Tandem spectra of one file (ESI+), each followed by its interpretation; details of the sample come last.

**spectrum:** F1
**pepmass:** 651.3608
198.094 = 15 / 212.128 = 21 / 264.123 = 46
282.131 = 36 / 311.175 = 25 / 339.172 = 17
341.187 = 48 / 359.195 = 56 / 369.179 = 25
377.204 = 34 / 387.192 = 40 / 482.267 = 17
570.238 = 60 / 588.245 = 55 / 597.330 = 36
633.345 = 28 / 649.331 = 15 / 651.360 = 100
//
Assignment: Neutral losses: 3 H2O to 597.330. Retention time: 3.1 min.

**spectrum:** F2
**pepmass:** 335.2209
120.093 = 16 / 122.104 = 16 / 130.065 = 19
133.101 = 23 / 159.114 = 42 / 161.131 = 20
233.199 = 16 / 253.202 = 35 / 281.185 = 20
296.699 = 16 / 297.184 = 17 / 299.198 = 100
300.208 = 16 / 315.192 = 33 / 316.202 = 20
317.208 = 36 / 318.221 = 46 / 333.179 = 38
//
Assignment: C20H31O4+; most likely C20H30O4 as [M+H]+. No structure assigned. Much of the strong signal is not assigned to this ion. Retention time: 3.1 min.

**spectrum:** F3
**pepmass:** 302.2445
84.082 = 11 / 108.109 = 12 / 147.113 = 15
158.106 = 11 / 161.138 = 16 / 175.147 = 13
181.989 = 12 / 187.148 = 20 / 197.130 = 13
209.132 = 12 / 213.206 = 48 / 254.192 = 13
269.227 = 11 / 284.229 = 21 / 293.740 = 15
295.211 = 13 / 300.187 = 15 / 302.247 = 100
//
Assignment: Low-mass fragments fit 147.113 C6H15N2O2+. Retention time: 3.1 min.

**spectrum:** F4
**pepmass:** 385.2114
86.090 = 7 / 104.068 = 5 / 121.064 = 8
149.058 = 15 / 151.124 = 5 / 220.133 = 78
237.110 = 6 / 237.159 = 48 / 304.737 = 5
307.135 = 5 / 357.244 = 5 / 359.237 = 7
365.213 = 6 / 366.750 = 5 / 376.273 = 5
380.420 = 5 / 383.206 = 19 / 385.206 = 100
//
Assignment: Low-mass fragments fit 121.064 C8H9O+. Retention time: 3.2 min.

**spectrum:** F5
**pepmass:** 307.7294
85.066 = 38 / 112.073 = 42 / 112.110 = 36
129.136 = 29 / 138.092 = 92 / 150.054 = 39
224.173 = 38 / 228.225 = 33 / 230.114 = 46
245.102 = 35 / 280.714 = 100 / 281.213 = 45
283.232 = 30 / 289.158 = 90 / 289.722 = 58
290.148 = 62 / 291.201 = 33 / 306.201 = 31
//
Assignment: Not annotated. Retention time: 3.2 min.

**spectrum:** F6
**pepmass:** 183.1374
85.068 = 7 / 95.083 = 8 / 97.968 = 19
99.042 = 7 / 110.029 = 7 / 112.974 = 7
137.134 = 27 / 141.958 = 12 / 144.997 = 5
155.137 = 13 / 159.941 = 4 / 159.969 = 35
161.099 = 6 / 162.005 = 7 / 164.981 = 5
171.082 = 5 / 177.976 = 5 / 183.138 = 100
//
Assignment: Ion formula probably C11H19O2+. This spectrum alone may not be enough to confirm it. Retention time: 3.2 min.

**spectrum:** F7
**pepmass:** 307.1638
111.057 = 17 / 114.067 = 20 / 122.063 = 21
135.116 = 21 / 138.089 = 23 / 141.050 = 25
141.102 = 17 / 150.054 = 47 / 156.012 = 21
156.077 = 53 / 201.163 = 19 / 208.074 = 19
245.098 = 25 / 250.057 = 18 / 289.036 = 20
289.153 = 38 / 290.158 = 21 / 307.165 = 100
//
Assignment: Neutral losses: H2O to 289.153. Low-mass fragments fit 141.102 C7H13N2O+. Retention time: 3.2 min.

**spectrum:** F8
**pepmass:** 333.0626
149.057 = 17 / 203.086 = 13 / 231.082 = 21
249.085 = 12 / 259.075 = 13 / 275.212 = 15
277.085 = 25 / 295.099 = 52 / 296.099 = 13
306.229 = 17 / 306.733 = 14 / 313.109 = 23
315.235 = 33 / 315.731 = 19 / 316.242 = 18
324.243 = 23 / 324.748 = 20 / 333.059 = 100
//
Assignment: Not annotated. Retention time: 3.2 min.

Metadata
Source: Mus musculus
MS platform: Bruker impact HD (Q-TOF)
Sample metadata: time: embryonic day 17.5; material: feces
Project: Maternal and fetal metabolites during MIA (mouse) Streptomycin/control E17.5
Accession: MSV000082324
